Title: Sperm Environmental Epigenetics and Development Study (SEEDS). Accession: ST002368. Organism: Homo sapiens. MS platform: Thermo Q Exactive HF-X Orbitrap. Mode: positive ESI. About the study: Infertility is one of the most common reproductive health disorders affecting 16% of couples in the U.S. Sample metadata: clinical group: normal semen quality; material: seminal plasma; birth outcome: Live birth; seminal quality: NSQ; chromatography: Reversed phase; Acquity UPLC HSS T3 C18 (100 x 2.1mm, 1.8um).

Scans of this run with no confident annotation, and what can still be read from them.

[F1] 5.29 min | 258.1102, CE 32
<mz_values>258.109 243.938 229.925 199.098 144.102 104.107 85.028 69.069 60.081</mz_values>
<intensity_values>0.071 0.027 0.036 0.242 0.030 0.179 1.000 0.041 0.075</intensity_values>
Small ions: 104.107 C5H14NO+, 85.028 C4H5O2+, 60.081 C3H10N+. Often a marker: 104.107 (choline), 85.028 (the acylcarnitine marker); isomers are possible. The spectrum may be mixed.

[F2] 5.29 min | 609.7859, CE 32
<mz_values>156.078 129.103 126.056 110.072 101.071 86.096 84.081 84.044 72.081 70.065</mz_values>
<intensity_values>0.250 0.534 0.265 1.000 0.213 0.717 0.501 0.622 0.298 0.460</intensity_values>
Small ions: 129.103 C6H13N2O+, 110.072 C5H8N3+, 86.096 C5H12N+, 84.081 C5H10N+, 84.044 C4H6NO+. Often a marker: 110.072 (histidine immonium), 86.096 (leucine or isoleucine immonium), 84.081 (lysine or pipecolate immonium); isomers are possible.

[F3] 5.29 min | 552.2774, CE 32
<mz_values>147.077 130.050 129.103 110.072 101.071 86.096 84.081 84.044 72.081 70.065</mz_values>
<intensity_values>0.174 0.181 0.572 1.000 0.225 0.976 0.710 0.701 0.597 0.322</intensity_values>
Small ions: 110.072 C5H8N3+, 86.096 C5H12N+, 84.081 C5H10N+, 84.044 C4H6NO+, 72.081 C4H10N+. Often a marker: 110.072 (histidine immonium), 86.096 (leucine or isoleucine immonium), 84.081 (lysine or pipecolate immonium); isomers are possible. The spectrum may be mixed.
